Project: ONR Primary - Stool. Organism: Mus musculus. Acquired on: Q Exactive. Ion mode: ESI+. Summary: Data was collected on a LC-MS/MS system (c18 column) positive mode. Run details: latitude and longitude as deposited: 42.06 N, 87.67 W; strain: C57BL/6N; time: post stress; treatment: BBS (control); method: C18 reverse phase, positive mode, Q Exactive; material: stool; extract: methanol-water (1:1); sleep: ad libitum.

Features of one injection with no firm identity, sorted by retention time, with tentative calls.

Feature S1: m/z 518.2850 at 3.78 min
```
(60.0813,2)
(76.0095,2)
(84.0807,8) [C5H10N+]
(86.0967,10) [C5H12N+]
(93.0699,2)
(104.1069,100) [C5H14NO+]
(136.1020,2)
(139.8758,2)
(146.9816,12) [C2H5NaO4P+]
(280.8825,3)
(335.2189,29) [C18H32NaO4+]
(344.7328,2)
(399.9900,3)
(459.2069,3)
(461.1041,3)
(518.2834,12) [C23H46NNaO8P+ precursor]
```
Likely formula C23H46NO8P ([M+Na]+, ion C23H46NNaO8P+). Class: Glycerophospholipids.

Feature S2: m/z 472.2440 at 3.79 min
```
(70.0655,3)
(75.9930,2)
(84.0807,3)
(95.0857,3)
(107.0855,4)
(110.0716,3)
(124.0759,4) [C7H10NO+]
(133.1006,3)
(163.1110,2)
(168.0653,3)
(168.2020,2)
(174.9840,2)
(180.1016,100) [C10H14NO2+]
(181.1043,3)
(303.1692,15) [C17H23N2O3+]
(323.3185,3)
(347.1594,34) [C18H23N2O5+]
(430.5061,3)
```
Ion formula probably C25H34N3O6+. Another ion of the same compound would help confirm this.

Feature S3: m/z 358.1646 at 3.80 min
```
(70.0656,6) [C4H8N+]
(81.0700,7) [C6H9+]
(84.0810,31) [C5H10N+]
(93.0705,7) [C7H9+]
(95.0857,6) [C7H11+]
(107.0856,5) [C8H11+]
(109.0650,6) [C7H9O+]
(113.0598,5) [C6H9O2+]
(121.0648,100) [C8H9O+]
(149.0601,6) [C9H9O2+]
(152.0233,5)
(175.0755,17) [C11H11O2+]
(193.0860,23) [C11H13O3+]
(210.1125,51) [C11H16NO3+]
(269.0825,5)
(323.1271,7) [C20H19O4+ loss of H2O + NH3]
(341.1404,15)
(358.1643,72) [C20H24NO5+ precursor]
```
Ion formula probably C20H24NO5+. This scan alone may not settle the call.

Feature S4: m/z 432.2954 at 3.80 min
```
(60.0448,4)
(84.0811,4)
(87.0439,6) [C4H7O2+]
(95.0855,5) [C7H11+]
(121.1012,5) [C9H13+]
(123.0552,4)
(128.0704,30) [C6H10NO2+]
(146.0811,100) [C6H12NO3+]
(211.1332,4)
(229.0752,12)
(246.1700,17) [C12H24NO4+]
(247.0846,3)
(318.1914,5) [C15H28NO6+]
(329.7792,4)
(333.1742,5)
(351.1830,7)
(369.1946,7)
(432.2895,23)
```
Ion formula probably C22H42NO7+. This scan alone may not settle the call.

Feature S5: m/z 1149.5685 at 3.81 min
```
(69.0339,9) [C4H5O+]
(85.0287,53) [C4H5O2+]
(91.0390,11) [C3H7O3+]
(97.0284,74) [C5H5O2+]
(99.0443,13) [C5H7O2+]
(107.0854,9) [C8H11+]
(109.0284,66) [C6H5O2+]
(109.1011,12) [C8H13+]
(127.0389,68) [C6H7O3+]
(141.0179,49) [C6H5O4+]
(145.0495,71) [C6H9O4+]
(187.0605,14) [C8H11O5+]
(205.0705,100) [C8H13O6+]
(421.3468,13) [C30H45O+]
(439.3547,10)
(454.7644,9)
(631.1546,9)
(1010.0854,9)
```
Tentatively CC(=O)OC1CC(C)(C)CC2C3=CCC4C5(C)CCC(OC6OC(C(=O)O)C(O)C(OC7OCC(O)C(O)C7OC7OC(CO)C(O)C(O)C7O)C6OC6OC(CO)C(O)C(O)C6O)C(C)(C)C5CCC4(C)C3(C)CC(O)C12CO or a related isomer (C55H88O25, [M+H]+).

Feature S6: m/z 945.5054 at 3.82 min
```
(73.0287,18) [C3H5O2+]
(85.0284,36) [C4H5O2+]
(95.0854,35) [C7H11+]
(97.0284,40) [C5H5O2+]
(109.1011,31) [C8H13+]
(121.1010,31) [C9H13+]
(133.1010,19) [C10H13+]
(135.1167,24) [C10H15+]
(141.0183,100) [C6H5O4+]
(145.0494,18) [C6H9O4+]
(147.1165,20) [C11H15+]
(149.1326,34) [C11H17+]
(163.0604,25) [C6H11O5+]
(189.1636,18) [C14H21+]
(201.1638,25) [C15H21+]
(203.1791,18) [C15H23+]
(421.3455,58) [C30H45O+]
(439.3572,57) [C30H47O2+]
```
Likely formula C47H76O19 ([M+H]+, ion C47H77O19+).
Possible structures for C47H76O19 [M+H]+ (probability): Kudzusaponin SA2, CC1(C)CC2C3=CCC4C5(C)CCC(OC6OC(C(=O)O)C(O)C(O)C6OC6OC(CO)C(O)C(O)C6O)C(C)(CO)C5CCC4(C)C3(C)CCC2(C)C(OC2OCC(O)C(O)C2O)C1O: 0.15 | none of these: 0.85

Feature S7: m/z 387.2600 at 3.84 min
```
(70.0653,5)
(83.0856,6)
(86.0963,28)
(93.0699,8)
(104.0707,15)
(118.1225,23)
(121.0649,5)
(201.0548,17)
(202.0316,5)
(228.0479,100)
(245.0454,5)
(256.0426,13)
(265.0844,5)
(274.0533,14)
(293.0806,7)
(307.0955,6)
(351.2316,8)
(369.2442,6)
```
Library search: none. Formula: undetermined. Low-mass fragments fit 121.0649 C8H9O+, 118.1225 C6H16NO+, 104.0707 C4H10NO2+, 93.0699 C7H9+, 86.0963 C5H12N+, 83.0856 C6H11+. Often a marker: 86.0963 (leucine or isoleucine immonium); isomers are possible.

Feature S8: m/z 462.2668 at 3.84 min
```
(81.0699,10) [C6H9+]
(105.0697,11) [C8H9+]
(107.0853,12) [C8H11+]
(126.0219,100) [C2H8NO3S+]
(133.1011,11) [C10H13+]
(145.1011,11) [C11H13+]
(157.1013,12) [C12H13+]
(159.1167,22) [C12H15+]
(185.1324,16) [C14H17+]
(199.1479,22) [C15H19+]
(208.0639,27) [C7H14NO4S+]
(209.1325,37) [C16H17+]
(213.1644,16) [C16H21+]
(227.1430,31) [C16H19O+]
(227.1785,14) [C17H23+]
(319.2416,48) [C24H31+]
(337.2522,75) [C24H33O+]
(462.2664,74) [C26H40NO4S+ precursor]
```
Ion formula probably C26H40NO4S+.

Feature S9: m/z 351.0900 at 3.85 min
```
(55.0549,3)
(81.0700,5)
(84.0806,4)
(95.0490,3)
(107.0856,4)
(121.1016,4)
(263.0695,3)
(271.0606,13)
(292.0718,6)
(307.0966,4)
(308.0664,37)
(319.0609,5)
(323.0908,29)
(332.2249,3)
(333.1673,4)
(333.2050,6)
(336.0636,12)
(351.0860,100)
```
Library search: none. Formula: undetermined. Low-mass fragments fit 121.1016 C9H13+, 107.0856 C8H11+, 95.0490 C6H7O+, 84.0806 C5H10N+, 81.0700 C6H9+, 55.0549 C4H7+.

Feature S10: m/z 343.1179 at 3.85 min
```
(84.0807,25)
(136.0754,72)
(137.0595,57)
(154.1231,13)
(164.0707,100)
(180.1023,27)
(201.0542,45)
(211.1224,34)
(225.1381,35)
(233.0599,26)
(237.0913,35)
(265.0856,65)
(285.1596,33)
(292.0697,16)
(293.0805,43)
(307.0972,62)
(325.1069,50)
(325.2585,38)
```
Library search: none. Tentative formulas, best first: C17H21ClN2NaO2+ (89% of fragment height). Neutral losses: H2O to 325.1069, 2 H2O to 307.0972. Low-mass fragments fit 154.1231 C9H16NO+, 84.0807 C5H10N+. Often a marker: 84.0807 (lysine or pipecolate immonium); isomers are possible.

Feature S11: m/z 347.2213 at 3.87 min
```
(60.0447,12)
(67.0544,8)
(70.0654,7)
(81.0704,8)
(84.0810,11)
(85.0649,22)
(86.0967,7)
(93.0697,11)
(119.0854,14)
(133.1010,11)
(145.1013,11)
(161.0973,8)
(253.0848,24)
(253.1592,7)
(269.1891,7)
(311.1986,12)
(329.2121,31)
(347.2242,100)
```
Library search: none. Formula: undetermined. Neutral losses: H2O to 329.2121. Low-mass fragments fit 145.1013 C11H13+, 133.1010 C10H13+, 119.0854 C9H11+, 93.0697 C7H9+, 86.0967 C5H12N+, 85.0649 C5H9O+, 84.0810 C5H10N+, 81.0704 C6H9+, 70.0654 C4H8N+, 67.0544 C5H7+, 60.0447 C2H6NO+. Often a marker: 86.0967 (leucine or isoleucine immonium), 84.0810 (lysine or pipecolate immonium), 70.0654 (proline immonium); isomers are possible.

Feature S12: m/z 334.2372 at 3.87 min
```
(70.0653,1) [C4H8N+]
(81.0701,1) [C6H9+]
(84.0808,1) [C5H10N+]
(95.0856,1) [C7H11+]
(107.0852,1) [C8H11+]
(162.0540,1) [C9H8NO2+]
(162.0910,1) [C10H12NO+]
(185.1321,1) [C14H17+]
(190.1220,1) [C12H16NO+]
(257.1656,4)
(258.1678,2)
(272.2001,2) [C18H26NO+ loss of C2H6O2]
(286.1287,1)
(290.2111,11) [C18H28NO2+ loss of C2H4O]
(301.1541,1)
(302.1581,1)
(315.1971,1)
(334.2374,100) [C20H32NO3+ precursor]
```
Ion formula probably C20H32NO3+. This scan alone may not settle the call.

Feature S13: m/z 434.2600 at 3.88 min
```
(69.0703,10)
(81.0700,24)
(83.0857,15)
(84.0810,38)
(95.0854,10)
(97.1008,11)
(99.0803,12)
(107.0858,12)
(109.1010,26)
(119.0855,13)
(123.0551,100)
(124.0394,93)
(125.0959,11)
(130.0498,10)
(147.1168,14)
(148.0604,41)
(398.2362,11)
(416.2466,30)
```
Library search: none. Formula: undetermined. Low-mass fragments fit 147.1168 C11H15+, 130.0498 C5H8NO3+, 125.0959 C8H13O+, 124.0394 C6H6NO2+, 123.0551 C6H7N2O+, 119.0855 C9H11+, 109.1010 C8H13+, 107.0858 C8H11+, 99.0803 C6H11O+, 97.1008 C7H13+, 95.0854 C7H11+, 84.0810 C5H10N+, 83.0857 C6H11+, 81.0700 C6H9+, 69.0703 C5H9+. Often a marker: 84.0810 (lysine or pipecolate immonium); isomers are possible.

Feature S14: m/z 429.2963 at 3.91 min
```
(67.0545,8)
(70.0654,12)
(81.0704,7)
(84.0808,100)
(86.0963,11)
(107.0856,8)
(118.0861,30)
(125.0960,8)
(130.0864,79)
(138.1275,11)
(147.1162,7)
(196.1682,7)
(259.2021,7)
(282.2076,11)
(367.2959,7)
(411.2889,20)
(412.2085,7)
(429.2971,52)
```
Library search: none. Tentative formulas, best first: C22H41N2O6+ (83% of fragment height). Top candidate: [M+H]+ of C22H40N2O6. Assuming C22H41N2O6+: fragment formulas: 367.2959 C21H39N2O3+, 282.2076 C16H28NO3+, 259.2021 C13H27N2O3+, 147.1162 C11H15+, 138.1275 C9H16N+, 130.0864 C6H12NO2+, 125.0960 C8H13O+, 118.0861 C5H12NO2+, 107.0856 C8H11+, 86.0963 C5H12N+, 84.0808 C5H10N+, 81.0704 C6H9+, 70.0654 C4H8N+, 67.0545 C5H7+.

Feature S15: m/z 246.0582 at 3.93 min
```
(81.0698,5)
(93.0703,8) [C7H9+]
(95.0858,7)
(119.0864,5)
(121.1013,5)
(127.0393,7)
(145.0642,4) [C10H9O+]
(145.1013,8)
(171.1166,5)
(177.0547,6)
(185.1330,6)
(204.0480,9) [C11H10NOS+ loss of C2H2O]
(212.0709,24) [C13H10NO2+ loss of H2S]
(228.0476,67) [C13H10NOS+ loss of H2O]
(229.0510,4)
(246.0580,100) [C13H12NO2S+ precursor]
```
Likely formula C13H11NO2S ([M+H]+, ion C13H12NO2S+).

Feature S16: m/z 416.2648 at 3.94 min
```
(55.0548,5) [C4H7+]
(81.0701,7) [C6H9+]
(84.0810,8) [C5H10N+]
(88.0758,9) [C4H10NO+]
(97.1010,7) [C7H13+]
(99.0803,9) [C6H11O+]
(107.0852,5) [C8H11+]
(109.1014,5) [C8H13+]
(125.0957,16) [C8H13O+]
(130.0495,18) [C5H8NO3+]
(138.0907,6) [C8H12NO+]
(139.1122,5) [C9H15O+]
(174.1489,9) [C9H20NO2+]
(182.1537,27) [C11H20NO+]
(210.1474,5)
(380.2435,18) [C21H34NO5+ loss of 2 H2O]
(398.2539,100) [C21H36NO6+ loss of H2O]
(416.2639,48) [C21H38NO7+ precursor]
```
Ion formula probably C21H38NO7+.

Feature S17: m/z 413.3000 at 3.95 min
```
(67.0547,8) [C5H7+]
(81.0702,8) [C6H9+]
(84.0808,13) [C5H10N+]
(93.0697,6) [C7H9+]
(97.1012,17) [C7H13+]
(107.0856,14) [C8H11+]
(109.1011,6) [C8H13+]
(121.1016,7) [C9H13+]
(125.0962,19) [C8H13O+]
(130.0867,6) [C6H12NO2+]
(133.1012,14) [C10H13+]
(151.0757,13) [C9H11O2+]
(161.0963,6) [C11H13O+]
(189.1113,10) [C9H17O4+]
(334.2384,30) [C20H32NO3+ loss of C2H9NO2]
(395.2047,6)
(395.2911,7) [C22H39N2O4+ loss of H2O]
(413.3027,100) [C22H41N2O5+ precursor]
```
Ion formula probably C22H41N2O5+. This scan alone may not settle the call.

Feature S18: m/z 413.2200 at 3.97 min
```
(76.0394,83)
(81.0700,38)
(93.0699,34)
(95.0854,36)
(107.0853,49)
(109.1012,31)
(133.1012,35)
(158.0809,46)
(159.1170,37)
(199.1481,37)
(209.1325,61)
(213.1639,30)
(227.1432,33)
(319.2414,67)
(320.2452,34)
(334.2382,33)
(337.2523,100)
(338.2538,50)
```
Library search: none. Formula: undetermined. Low-mass fragments fit 159.1170 C12H15+, 133.1012 C10H13+, 109.1012 C8H13+, 107.0853 C8H11+, 95.0854 C7H11+, 93.0699 C7H9+, 81.0700 C6H9+, 76.0394 C2H6NO2+.

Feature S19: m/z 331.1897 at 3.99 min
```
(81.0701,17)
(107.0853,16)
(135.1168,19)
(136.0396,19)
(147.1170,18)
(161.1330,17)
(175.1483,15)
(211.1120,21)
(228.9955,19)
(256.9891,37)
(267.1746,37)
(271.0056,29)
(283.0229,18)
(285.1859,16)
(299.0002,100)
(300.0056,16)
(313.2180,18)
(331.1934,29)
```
Ion formula probably C20H27O4+.

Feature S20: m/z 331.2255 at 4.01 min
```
(81.0700,24) [C6H9+]
(93.0698,10) [C7H9+]
(95.0854,22) [C7H11+]
(107.0853,11) [C8H11+]
(121.1010,14) [C9H13+]
(133.1016,10) [C10H13+]
(136.0394,10)
(161.1321,11) [C12H17+]
(211.1113,43)
(249.1650,11)
(256.9898,10)
(267.1740,100) [C19H23O+ loss of C2H8O2]
(271.0057,14)
(285.1840,54) [C19H25O2+ loss of C2H6O]
(298.9999,55)
(313.1812,11)
(313.2160,10) [C21H29O2+ loss of H2O]
(331.2270,25) [C21H31O3+ precursor]
```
Ion formula probably C21H31O3+.

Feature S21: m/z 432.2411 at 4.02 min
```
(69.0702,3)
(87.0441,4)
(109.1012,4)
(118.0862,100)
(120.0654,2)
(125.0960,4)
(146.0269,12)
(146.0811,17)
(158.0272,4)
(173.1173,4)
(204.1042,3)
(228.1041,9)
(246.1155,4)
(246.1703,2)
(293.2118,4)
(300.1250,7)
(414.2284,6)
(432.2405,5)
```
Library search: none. Tentative formulas, best first: C21H38NO6S+ (86% of fragment height). Top candidate: [M+H]+ of C21H37NO6S. Assuming C21H38NO6S+: peaks explained: 300.1250 C14H22NO4S+, 293.2118 C18H29O3+, 246.1155 C11H20NO3S+, 146.0811 C6H12NO3+, 146.0269 C5H8NO2S+, 118.0862 C5H12NO2+.

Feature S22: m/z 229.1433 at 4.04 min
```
(67.0545,6) [C5H7+]
(70.0652,5)
(81.0699,33) [C6H9+]
(91.0542,15) [C7H7+]
(95.0856,7) [C7H11+]
(105.0701,23) [C8H9+]
(107.0855,7) [C8H11+]
(119.0856,25) [C9H11+]
(121.1009,17) [C9H13+]
(123.1167,16) [C9H15+]
(131.0860,6) [C10H11+ loss of C2H10O4]
(133.1013,11) [C10H13+ loss of C2H8O4]
(147.1167,100) [C11H15+ loss of CH6O4]
(157.1010,25) [C12H13+ loss of H8O4]
(165.1276,38) [C11H17O+ loss of CH2O2 + H2O]
(175.1120,20) [C12H15O+ loss of 3 H2O]
(211.1125,5)
(229.1434,70) [C12H21O4+ precursor]
```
Probably FA 12:2;O2, C12H20O4, as [M+H]+.

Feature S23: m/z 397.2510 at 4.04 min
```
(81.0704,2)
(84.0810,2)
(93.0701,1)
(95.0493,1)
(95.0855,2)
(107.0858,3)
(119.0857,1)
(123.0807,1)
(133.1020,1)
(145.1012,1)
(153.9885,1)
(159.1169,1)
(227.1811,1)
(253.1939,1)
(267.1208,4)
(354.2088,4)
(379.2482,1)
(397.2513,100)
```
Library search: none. Tentative formulas, best first: C21H37N2O3S+ (68% of fragment height). Low-mass fragments fit 159.1169 C12H15+, 145.1012 C11H13+, 123.0807 C8H11O+, 119.0857 C9H11+, 107.0858 C8H11+, 95.0855 C7H11+, 95.0493 C6H7O+, 93.0701 C7H9+, 84.0810 C5H10N+, 81.0704 C6H9+. Often a marker: 84.0810 (lysine or pipecolate immonium); isomers are possible.

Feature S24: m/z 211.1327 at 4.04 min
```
(67.0546,26) [C5H7+]
(69.0703,15) [C5H9+]
(81.0700,59) [C6H9+]
(91.0542,34) [C7H7+]
(93.0698,17) [C7H9+]
(95.0856,16) [C7H11+]
(97.0648,21) [C6H9O+]
(105.0698,39) [C8H9+]
(119.0854,46) [C9H11+ loss of C3H8O3]
(121.1009,25) [C9H13+ loss of C3H6O3]
(123.1167,30) [C9H15+ loss of C3H4O3]
(133.1009,16) [C10H13+ loss of C2H6O3]
(147.1167,100) [C11H15+ loss of CH2O2 + H2O]
(157.1012,37) [C12H13+ loss of 3 H2O]
(165.1274,26) [C11H17O+ loss of CH2O2]
(175.1116,27) [C12H15O+ loss of 2 H2O]
(193.1223,16) [C12H17O2+ loss of H2O]
(211.1309,20) [C12H19O3+ precursor]
```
Tentatively the lipid FA 12:2;O2 (C12H20O4, [M+H-H2O]+).

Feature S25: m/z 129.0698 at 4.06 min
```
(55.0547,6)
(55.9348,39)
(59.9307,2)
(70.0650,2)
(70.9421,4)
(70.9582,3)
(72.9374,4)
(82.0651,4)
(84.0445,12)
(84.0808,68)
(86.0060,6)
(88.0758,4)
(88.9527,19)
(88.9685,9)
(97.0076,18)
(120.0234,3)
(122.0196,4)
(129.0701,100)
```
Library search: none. Formula: undetermined. Low-mass fragments fit 55.0547 C4H7+.
